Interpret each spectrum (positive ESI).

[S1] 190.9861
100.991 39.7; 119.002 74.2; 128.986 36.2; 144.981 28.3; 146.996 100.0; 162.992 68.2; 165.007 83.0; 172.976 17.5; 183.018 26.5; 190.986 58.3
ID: Reads as calcium adduct ion (CaC4H7O6+). Confidence 0.96. Elutes at 163 s.

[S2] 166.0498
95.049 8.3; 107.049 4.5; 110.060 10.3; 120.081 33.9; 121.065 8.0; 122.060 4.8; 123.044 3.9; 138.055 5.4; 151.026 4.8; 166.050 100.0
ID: Ion C8H8NO3+, likely [M+H]+ of C8H7NO3; structure open. Confidence 0.85. Elutes at 163 s.
Peak assignments: 166.050 precursor; 151.026 C7H5NO3+•; 138.055 C7H8NO2+ (CO lost); 123.044 C7H7O2+ (HNCO lost); 122.060 C7H8NO+ (CO2 lost); 110.060 C6H8NO+ (C2O2 lost); 107.049 C7H7O+ (CHNO2 lost); 95.049 C6H7O+ (C2HNO2 lost)
Chance of each structure for C8H7NO3 [M+H]+: Coixol, COc1ccc2nc(O)oc2c1: 44%; 5-methoxy-3H-1,3-benzoxazol-2-one, COc1ccc2oc(=O)[nH]c2c1: 11%; other: 45%

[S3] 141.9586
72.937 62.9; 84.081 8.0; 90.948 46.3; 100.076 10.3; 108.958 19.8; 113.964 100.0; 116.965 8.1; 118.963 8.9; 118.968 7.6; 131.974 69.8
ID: Likely inorganic or metal-containing ion. Confidence 0.80. Elutes at 168 s.

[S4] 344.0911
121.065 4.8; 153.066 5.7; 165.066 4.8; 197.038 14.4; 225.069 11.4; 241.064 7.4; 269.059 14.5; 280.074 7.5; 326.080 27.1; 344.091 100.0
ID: Ion C13H18N3O6S+, likely [M+H]+ of C13H17N3O6S; structure open. Confidence 0.72. Elutes at 168 s.
Peak assignments: 344.091 precursor; 326.080 C13H16N3O5S+ (H2O lost); 269.059 C11H13N2O4S+ (C2H5NO2 lost); 241.064 C10H13N2O3S+; 225.069 C10H13N2O2S+; 197.038 C8H9N2O2S+; 165.066 C8H9N2O2+; 153.066 C7H9N2O2+; 121.065 C8H9O+

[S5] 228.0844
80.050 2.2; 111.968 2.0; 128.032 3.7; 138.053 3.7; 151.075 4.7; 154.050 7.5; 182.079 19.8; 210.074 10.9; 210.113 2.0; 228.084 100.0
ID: Ion C8H15NNaO5+, likely [M+Na]+ of C8H15NO5; structure open. Confidence 0.70. Elutes at 170 s.
Peak assignments: 228.084 precursor; 210.074 C8H13NNaO4+ (H2O lost); 182.079 C7H13NNaO3+ (CH2O2 lost); 154.050 C7H8NO3+ (CH7NaO2 lost); 138.053 C5H9NNaO2+ (C3H6O3 lost); 128.032 C3H7NNaO3+; 80.050 C5H6N+

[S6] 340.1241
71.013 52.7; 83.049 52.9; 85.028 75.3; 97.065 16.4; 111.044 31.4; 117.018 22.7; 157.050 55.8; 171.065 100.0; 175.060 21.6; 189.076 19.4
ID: Ion C12H22NO10+, likely [M+NH4]+ of C12H18O10; structure open. Confidence 0.76. Elutes at 171 s.
Peak assignments: 189.076 C8H13O5+; 175.060 C7H11O5+; 171.065 C8H11O4+; 157.050 C7H9O4+; 117.018 C4H5O4+; 111.044 C6H7O2+; 97.065 C6H9O+; 85.028 C4H5O2+; 83.049 C5H7O+; 71.013 C3H3O2+
Chance of each structure for C12H18O10 [M+NH4]+: Lepidimoic acid, CC1OC(O)C(OC2OC(C(=O)O)=CC(O)C2O)C(O)C1O: 17%; CC(O)C(O)C(O)C(C=O)OC1OC(C(=O)O)=CC(O)C1O: 3%; other: 80%

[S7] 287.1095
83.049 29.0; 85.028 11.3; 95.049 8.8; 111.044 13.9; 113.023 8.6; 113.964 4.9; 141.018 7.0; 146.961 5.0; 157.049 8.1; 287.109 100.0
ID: Fragments with one fitting formula: 111.044 C6H7O2+, 95.049 C6H7O+, 85.028 C4H5O2+, 83.049 C5H7O+. Candidate ion formulas, none certain: C11H20NaO7+ (score 0.09, explains 87%). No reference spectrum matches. Elutes at 174 s.

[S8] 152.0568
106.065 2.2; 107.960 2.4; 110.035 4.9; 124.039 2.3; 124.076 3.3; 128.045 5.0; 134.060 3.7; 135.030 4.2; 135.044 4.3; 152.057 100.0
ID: Ion formula C5H6N5O+; adduct and structure open. Elutes at 176 s.

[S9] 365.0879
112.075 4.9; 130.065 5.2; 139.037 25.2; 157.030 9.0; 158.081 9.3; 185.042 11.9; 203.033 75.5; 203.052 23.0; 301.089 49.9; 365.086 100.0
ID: Ion C12H22NaO9S+, likely [M+Na]+ of C12H22O9S; structure open. Confidence 0.96. Elutes at 177 s.
Peak assignments: 365.086 precursor; 301.089 C11H18NaO8+ (CH4OS lost); 203.052 C6H12NaO6+; 157.030 C5H10NaO2S+; 139.037 C5H8NaO3+
Chance of each structure for C12H22O9S [M+Na]+: C[S+]([O-])CCCC(OC1OC(CO)C(O)C(O)C1O)C(=O)O (in silico): 11%; other: 89%

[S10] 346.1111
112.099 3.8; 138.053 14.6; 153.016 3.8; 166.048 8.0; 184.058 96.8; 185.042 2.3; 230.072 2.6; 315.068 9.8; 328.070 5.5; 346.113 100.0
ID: Precursor loses C6H10O5 to 184.058. Candidate ion formulas, none certain: C12H21NNaO9+ (score 0.56, explains 79%). The first would be C12H21NO9 as [M+Na]+. Assuming C12H21NNaO9+: fragments: 315.068 C11H16NaO9+, 184.058 C6H11NNaO4+, 166.048 C6H9NNaO3+, 138.053 C5H9NNaO2+. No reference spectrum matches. Elutes at 178 s.

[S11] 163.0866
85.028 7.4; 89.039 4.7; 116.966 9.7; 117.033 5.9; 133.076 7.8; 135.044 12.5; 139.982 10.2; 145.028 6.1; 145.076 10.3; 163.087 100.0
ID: Ion formula C9H11N2O+; adduct and structure open. This scan alone may not settle the call. Elutes at 178 s.

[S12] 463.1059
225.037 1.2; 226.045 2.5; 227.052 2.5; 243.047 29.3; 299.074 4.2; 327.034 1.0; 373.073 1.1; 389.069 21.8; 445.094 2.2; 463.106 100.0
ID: Ion formula probably C16H24NaO14+. Confidence 0.81. Elutes at 179 s.
Peak assignments: 463.106 precursor; 445.094 C16H22NaO13+ (H2O lost); 389.069 C13H18NaO12+ (C3H6O2 lost); 299.074 C11H16NaO8+; 243.047 C8H12NaO7+; 227.052 C8H12NaO6+

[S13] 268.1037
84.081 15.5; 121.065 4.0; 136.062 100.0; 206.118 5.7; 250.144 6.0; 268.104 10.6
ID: Tentatively Adenosine, Nc1ncnc2c1ncn2C1OC(CO)C(O)C1O (C10H13N5O4, [M+H]+). Confidence 0.53. Elutes at 180 s.
Peak assignments: 268.104 precursor; 136.062 C5H6N5+; 84.081 C5H10N+
Chance of each structure for C10H13N5O4 [M+H]+: Adenosine, Nc1ncnc2c1ncn2C1OC(CO)C(O)C1O: 53%; other: 47%

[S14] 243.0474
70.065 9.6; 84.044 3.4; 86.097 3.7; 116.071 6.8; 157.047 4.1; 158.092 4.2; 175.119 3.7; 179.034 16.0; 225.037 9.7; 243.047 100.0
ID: Precursor loses H2O to 225.037, C3H2O3 to 157.047. Fragments with one fitting formula: 84.044 C4H6NO+. No formula scored well. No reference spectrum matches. Elutes at 180 s.

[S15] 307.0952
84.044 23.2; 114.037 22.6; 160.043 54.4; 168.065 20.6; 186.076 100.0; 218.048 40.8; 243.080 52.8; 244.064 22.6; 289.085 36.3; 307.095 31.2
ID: Ion formula probably C11H19N2O6S+. Confidence 0.52. Elutes at 181 s.
Peak assignments: 307.095 precursor; 289.085 C11H17N2O5S+ (H2O lost); 244.064 C10H14NO4S+ (CH5NO2 lost); 243.080 C10H15N2O3S+ (CH2O2 + H2O lost); 218.048 C8H12NO4S+ (C3H7NO2 lost); 186.076 C8H12NO4+; 168.065 C8H10NO3+; 160.043 C6H10NO2S+; 114.037 C5H8NS+; 84.044 C4H6NO+

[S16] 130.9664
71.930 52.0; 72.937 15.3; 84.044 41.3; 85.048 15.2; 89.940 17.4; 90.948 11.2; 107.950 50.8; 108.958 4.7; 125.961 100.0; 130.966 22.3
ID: Likely inorganic or metal-containing ion. Confidence 0.80. Elutes at 182 s.

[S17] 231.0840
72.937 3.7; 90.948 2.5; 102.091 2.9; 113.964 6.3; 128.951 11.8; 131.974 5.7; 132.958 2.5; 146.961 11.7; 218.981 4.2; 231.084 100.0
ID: No formula scored well. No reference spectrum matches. Elutes at 184 s.

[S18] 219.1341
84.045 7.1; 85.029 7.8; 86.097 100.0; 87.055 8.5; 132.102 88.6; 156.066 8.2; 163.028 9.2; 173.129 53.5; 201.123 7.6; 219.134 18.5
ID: Tentatively Serylleucine, CC(C)CC(NC(=O)C(N)CO)C(=O)O or a related isomer (C9H18N2O4, [M+H]+). Confidence 0.69. Elutes at 186 s.
Peak assignments: 219.134 precursor; 201.123 C9H17N2O3+ (H2O lost); 173.129 C8H17N2O2+ (CH2O2 lost); 156.066 C7H10NO3+ (C2H9NO lost); 132.102 C6H14NO2+ (C3H5NO2 lost); 87.055 C3H7N2O+; 86.097 C5H12N+; 85.029 C4H5O2+; 84.045 C4H6NO+
Chance of each structure for C9H18N2O4 [M+H]+: Serylleucine, CC(C)CC(NC(=O)C(N)CO)C(=O)O: 69%; Ser-Ile, CCC(C)C(NC(=O)C(N)CO)C(=O)O: 5%; other: 26%

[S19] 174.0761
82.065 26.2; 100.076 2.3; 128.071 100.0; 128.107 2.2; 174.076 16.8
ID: Ion C7H12NO4+, likely [M+H]+ of C7H11NO4; structure open. Class: Carboxylic acids and derivatives. Confidence 0.85. Elutes at 187 s.
Peak assignments: 174.076 precursor; 128.071 C6H10NO2+ (CH2O2 lost); 82.065 C5H8N+ (C2H4O4 lost)

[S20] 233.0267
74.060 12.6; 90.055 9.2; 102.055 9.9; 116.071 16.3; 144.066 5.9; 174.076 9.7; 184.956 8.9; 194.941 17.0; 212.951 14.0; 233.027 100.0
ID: No formula scored well. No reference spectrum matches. Elutes at 189 s.

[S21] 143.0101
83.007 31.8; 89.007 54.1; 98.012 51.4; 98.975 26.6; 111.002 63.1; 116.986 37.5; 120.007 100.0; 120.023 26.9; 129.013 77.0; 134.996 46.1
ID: No formula scored well. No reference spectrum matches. Elutes at 192 s.

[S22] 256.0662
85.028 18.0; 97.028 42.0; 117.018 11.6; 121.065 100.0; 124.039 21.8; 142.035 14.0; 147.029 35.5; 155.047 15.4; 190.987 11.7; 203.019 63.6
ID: Ion formula C7H14NO9+; adduct and structure open. Another ion of the same compound would help confirm this. Confidence 0.95. Elutes at 193 s.
Peak assignments: 203.019 C7H7O7+ (2 H2O + NH3 lost); 147.029 C5H7O5+; 117.018 C4H5O4+; 97.028 C5H5O2+; 85.028 C4H5O2+

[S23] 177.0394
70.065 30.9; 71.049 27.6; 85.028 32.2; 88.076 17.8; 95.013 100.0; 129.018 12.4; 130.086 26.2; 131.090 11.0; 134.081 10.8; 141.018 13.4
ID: Precursor loses 2 H2O to 141.018. Fragments with one fitting formula: 85.028 C4H5O2+, 71.049 C4H7O+. No formula scored well. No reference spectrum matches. Elutes at 194 s.

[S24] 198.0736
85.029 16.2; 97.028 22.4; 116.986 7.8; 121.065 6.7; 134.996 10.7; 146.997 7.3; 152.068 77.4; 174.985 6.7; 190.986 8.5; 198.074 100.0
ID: Ion C7H13NNaO4+, likely [M+Na]+ of C7H13NO4; structure open. Confidence 0.73. Elutes at 194 s.
Peak assignments: 198.074 precursor; 152.068 C6H11NNaO2+ (CH2O2 lost); 97.028 C5H5O2+; 85.029 C4H5O2+
Chance of each structure for C7H13NO4 [M+Na]+: 2-aminoheptanedioic acid, NC(CCCCC(=O)O)C(=O)O: 11%; 2-[[(1R)-1-carboxyethyl]amino]butanoic acid, CCC(NC(C)C(=O)O)C(=O)O: 3%; other: 86%

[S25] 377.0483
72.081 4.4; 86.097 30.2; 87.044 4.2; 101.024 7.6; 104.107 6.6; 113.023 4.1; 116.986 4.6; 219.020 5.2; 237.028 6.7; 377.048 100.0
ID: Fragments with one fitting formula: 113.023 C5H5O3+, 104.107 C5H14NO+, 101.024 C4H5O3+, 87.044 C4H7O2+, 86.097 C5H12N+, 72.081 C4H10N+. No formula scored well. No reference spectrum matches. Elutes at 196 s.

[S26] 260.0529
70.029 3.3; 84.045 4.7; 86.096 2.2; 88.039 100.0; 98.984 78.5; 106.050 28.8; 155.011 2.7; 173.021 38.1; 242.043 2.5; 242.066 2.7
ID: Likely glycero-3-phosphoserine, NC(COP(=O)(O)OCC(O)CO)C(=O)O (C6H14NO8P, [M+H]+). Confidence 0.75. Elutes at 198 s.
Peak assignments: 173.021 C3H10O6P+ (C3H5NO2 lost); 106.050 C3H8NO3+; 98.984 H4O4P+; 88.039 C3H6NO2+; 84.045 C4H6NO+
Chance of each structure for C6H14NO8P [M+H]+: glycero-3-phosphoserine, NC(COP(=O)(O)OCC(O)CO)C(=O)O: 75%; NC(COP(=O)(O)OC(CO)CO)C(=O)O: 5%; other: 20%

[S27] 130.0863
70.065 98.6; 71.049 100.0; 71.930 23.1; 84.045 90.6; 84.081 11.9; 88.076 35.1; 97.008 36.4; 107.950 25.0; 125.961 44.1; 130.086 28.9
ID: Ion C6H12NO2+, likely [M+H]+ of C6H11NO2; structure open. Confidence 0.80. Elutes at 199 s.
Peak assignments: 130.086 precursor; 88.076 C4H10NO+ (C2H2O lost); 84.081 C5H10N+ (CH2O2 lost); 84.045 C4H6NO+ (C2H6O lost); 71.049 C4H7O+ (C2H5NO lost); 70.065 C4H8N+ (C2H4O2 lost)
Chance of each structure for C6H11NO2 [M+H]+: 4-Acetamidobutanal, CC(=O)NCCCC=O: 15%; other: 85%

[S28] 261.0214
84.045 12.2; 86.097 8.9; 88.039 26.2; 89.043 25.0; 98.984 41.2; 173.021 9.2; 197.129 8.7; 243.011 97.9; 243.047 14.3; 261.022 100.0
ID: Ion C7H10NaO9+, likely [M+Na]+ of C7H10O9; structure open. This scan alone may not settle the call. Confidence 0.85. Elutes at 201 s.
Peak assignments: 261.022 precursor; 243.011 C7H8NaO8+ (H2O lost)

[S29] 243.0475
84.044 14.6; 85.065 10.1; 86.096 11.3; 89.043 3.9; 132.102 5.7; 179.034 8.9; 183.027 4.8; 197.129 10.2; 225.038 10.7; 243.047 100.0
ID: Precursor loses H2O to 225.038, C2H4O2 to 183.027. Fragments with one fitting formula: 85.065 C5H9O+, 84.044 C4H6NO+. No formula scored well. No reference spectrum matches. Elutes at 205 s.

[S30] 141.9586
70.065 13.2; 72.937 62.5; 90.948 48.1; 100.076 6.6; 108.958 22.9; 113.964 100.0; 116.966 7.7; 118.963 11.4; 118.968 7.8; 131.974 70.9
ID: Likely inorganic or metal-containing ion. Confidence 0.80. Elutes at 208 s.

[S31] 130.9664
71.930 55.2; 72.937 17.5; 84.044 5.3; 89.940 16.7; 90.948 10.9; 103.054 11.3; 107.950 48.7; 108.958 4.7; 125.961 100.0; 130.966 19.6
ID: Likely inorganic or metal-containing ion. Confidence 0.80. Elutes at 209 s.

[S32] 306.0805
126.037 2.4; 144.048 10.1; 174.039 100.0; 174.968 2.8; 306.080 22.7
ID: Ion formula probably C10H13N5NaO5+. Another ion of the same compound would help confirm this. Confidence 0.67. Elutes at 209 s.
Peak assignments: 306.080 precursor; 174.039 C5H5N5NaO+

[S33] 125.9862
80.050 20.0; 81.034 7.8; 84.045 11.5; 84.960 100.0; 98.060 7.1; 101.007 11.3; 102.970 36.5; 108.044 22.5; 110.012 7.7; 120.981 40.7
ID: Reads as calcium adduct ion (CaC3H4NO2+). Confidence 0.65. Elutes at 212 s.

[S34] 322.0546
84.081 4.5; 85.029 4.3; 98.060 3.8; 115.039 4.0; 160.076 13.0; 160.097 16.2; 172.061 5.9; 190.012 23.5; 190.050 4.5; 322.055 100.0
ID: Precursor loses C5H8O4 to 190.012. Fragments with one fitting formula: 172.061 C7H10NO4+, 115.039 C5H7O3+, 98.060 C5H8NO+, 85.029 C4H5O2+, 84.081 C5H10N+. No formula scored well. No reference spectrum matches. Elutes at 214 s.

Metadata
Organism or sample type: Solanum lycopersicum
MS platform: Q Exactive
Preparation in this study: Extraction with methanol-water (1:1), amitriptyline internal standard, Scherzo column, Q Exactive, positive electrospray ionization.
Extract: methanol-water (1:1)
Material: Leaves
Method: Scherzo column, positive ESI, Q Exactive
Project: Tomato Endophyte Positive Mode
Keywords: Tomato, Endophyte
Repository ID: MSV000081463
